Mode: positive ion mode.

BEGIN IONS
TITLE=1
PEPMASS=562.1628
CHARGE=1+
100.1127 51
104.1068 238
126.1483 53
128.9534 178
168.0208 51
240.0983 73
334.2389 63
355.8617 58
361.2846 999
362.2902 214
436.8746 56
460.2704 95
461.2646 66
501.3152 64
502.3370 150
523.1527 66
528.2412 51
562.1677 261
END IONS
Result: Small ions: 104.1068 C5H14NO+, 100.1127 C6H14N+. Commonly read as 104.1068 (choline), though other structures fit. RT = 1902 s

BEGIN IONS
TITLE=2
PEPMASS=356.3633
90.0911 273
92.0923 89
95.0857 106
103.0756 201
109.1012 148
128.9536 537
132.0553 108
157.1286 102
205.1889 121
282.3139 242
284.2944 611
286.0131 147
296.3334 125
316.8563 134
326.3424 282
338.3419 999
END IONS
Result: Small ions: 132.0553 C7H6N3+, 109.1012 C8H13+, 103.0756 C5H11O2+, 95.0857 C7H11+, 90.0911 C4H12NO+. RT = 1919 s

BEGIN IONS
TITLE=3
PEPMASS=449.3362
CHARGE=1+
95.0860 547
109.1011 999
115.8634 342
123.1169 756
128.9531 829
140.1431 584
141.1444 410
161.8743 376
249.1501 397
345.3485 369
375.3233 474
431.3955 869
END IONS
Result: Fragment formulas: 123.1169 C9H15+, 109.1011 C8H13+. Tentative composition C26H45N2O4+. RT = 1932 s

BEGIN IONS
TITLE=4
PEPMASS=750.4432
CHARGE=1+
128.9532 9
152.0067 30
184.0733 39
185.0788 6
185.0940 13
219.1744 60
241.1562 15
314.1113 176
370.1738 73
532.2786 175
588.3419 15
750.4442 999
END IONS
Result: Peaks explained: 532.2786 C29H39N3NaO5+, 370.1738 C18H25N3NaO4+, 314.1113 C14H17N3NaO4+. Likely formula C44H61N3O6 ([M+Na]+, ion C44H61N3NaO6+). RT = 1933 s.
Structure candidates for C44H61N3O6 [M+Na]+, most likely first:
- 24% CC(C)(C)c1cc(Cn2c(=O)n(Cc3cc(C(C)(C)C)c(O)c(C(C)(C)C)c3)c(=O)n(Cc3cc(C(C)(C)C)c(O)c(C(C)(C)C)c3)c2=O)ccc1O
- 3% CCCCc1cc(O)ccc1Cn1c(=O)n(Cc2cc(CCCC)c(O)c(CCCC)c2)c(=O)n(Cc2cc(CCCC)c(O)c(CCCC)c2)c1=O
- 73% none of these

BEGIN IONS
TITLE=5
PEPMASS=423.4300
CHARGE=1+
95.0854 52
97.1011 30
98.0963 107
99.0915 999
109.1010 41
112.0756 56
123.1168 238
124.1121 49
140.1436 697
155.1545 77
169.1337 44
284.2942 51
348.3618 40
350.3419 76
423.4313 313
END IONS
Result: Fragment formulas: 140.1436 C9H18N+, 99.0915 C5H11N2+. [M+H]+ of C27H54N2O; a weak lead is N-(2,2,6,6-tetramethylpiperidin-4-yl)octadecanamide, CCCCCCCCCCCCCCCCCC(=O)NC1CC(C)(C)NC(C)(C)C1 or something close to it. RT = 1937 s.
Structure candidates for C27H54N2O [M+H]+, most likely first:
- 65% N-(2,2,6,6-tetramethylpiperidin-4-yl)octadecanamide, CCCCCCCCCCCCCCCCCC(=O)NC1CC(C)(C)NC(C)(C)C1
- 35% none of these

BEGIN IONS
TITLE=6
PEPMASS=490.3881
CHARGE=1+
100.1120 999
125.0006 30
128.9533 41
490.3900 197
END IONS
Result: Tentative composition C30H52NO4+. A better scan would help confirm this. RT = 1945 s

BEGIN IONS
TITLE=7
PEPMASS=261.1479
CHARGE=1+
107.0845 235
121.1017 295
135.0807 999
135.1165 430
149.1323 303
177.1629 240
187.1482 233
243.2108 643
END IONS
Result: Precursor loses C2H2O3 to 187.1482. Main product ions: 149.1323 C11H17+, 135.1165 C10H15+, 135.0807 C9H11O+. Tentative composition C16H21O3+. RT = 1947 s

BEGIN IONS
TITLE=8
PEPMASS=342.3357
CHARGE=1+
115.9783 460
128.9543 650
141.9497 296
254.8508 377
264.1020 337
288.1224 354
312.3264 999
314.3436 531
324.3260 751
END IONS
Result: Precursor loses H2O to 324.3260, CH2O to 312.3264. Peaks explained: 324.3260 C21H42NO+, 312.3264 C20H42NO+. Composition C21H44NO2+; not identified further. RT = 1951 s

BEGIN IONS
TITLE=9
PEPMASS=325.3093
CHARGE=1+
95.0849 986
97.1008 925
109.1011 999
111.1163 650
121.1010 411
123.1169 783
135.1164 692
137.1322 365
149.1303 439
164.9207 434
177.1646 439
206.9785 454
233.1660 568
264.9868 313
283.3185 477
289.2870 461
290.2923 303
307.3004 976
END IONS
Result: Precursor loses H2O to 307.3004. Fragments: 307.3004 C21H39O+, 109.1011 C8H13+, 95.0849 C7H11+. Likely formula C21H40O2 ([M+H]+, ion C21H41O2+). RT = 1956 s

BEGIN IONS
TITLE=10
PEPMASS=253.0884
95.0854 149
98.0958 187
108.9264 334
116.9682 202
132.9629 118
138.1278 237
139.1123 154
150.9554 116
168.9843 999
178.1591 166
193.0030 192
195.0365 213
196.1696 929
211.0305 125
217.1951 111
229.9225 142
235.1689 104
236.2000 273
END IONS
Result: Small ions: 139.1123 C9H15O+, 95.0854 C7H11+. RT = 1972 s

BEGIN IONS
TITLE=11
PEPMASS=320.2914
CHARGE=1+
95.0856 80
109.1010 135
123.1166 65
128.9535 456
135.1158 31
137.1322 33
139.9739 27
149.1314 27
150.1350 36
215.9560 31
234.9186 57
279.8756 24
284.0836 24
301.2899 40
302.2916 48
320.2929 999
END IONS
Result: Tentative composition C19H39NNaO+. This ion alone may not settle the call. RT = 1977 s

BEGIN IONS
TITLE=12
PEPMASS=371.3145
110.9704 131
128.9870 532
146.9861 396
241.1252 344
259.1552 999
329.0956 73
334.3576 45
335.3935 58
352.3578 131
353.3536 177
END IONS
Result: Composition C22H43O4+; not identified further. A better scan would help confirm this. Much of the strong signal is not assigned to this ion. RT = 1993 s

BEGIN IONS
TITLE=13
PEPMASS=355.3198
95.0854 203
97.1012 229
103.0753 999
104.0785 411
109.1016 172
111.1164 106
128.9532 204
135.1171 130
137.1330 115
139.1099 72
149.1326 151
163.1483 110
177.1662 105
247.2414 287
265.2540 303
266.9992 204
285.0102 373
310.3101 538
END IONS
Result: Main product ions: 265.2540 C18H33O+, 103.0753 C5H11O2+. Likely formula C22H42O3 ([M+H]+, ion C22H43O3+). Class: Fatty Acyls. RT = 1998 s.
Structure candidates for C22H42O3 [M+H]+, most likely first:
- 21% 2-hydroxybutyl (Z)-octadec-9-enoate, CCCCCCCCC=CCCCCCCCC(=O)OCC(O)CC
- 3% 3-hydroxybutyl (Z)-octadec-9-enoate, CCCCCCCCC=CCCCCCCCC(=O)OCCC(C)O
- 76% none of these

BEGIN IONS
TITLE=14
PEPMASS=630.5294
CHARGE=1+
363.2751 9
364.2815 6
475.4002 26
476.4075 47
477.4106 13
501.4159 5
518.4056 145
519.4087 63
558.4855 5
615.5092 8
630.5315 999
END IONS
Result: Reads as inorganic or metal-containing ion. A better scan would help confirm this. RT = 2000 s

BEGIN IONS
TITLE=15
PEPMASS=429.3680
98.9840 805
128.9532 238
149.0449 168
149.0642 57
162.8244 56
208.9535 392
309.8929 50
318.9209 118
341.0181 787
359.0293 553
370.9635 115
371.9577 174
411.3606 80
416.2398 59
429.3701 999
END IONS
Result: Reads as siloxane background ion. RT = 2004 s

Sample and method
Organism: Homo sapiens
Instrument: LTQ Orbitrap Velos
Study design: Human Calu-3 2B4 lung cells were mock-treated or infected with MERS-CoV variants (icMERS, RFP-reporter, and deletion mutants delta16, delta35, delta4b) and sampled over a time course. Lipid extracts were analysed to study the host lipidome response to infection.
This injection: treatment: MERS-CoV delta16 mutant infection; method: lipidomics, positive mode; time: 12 hours; material: Calu-3 2B4 cells
Dataset: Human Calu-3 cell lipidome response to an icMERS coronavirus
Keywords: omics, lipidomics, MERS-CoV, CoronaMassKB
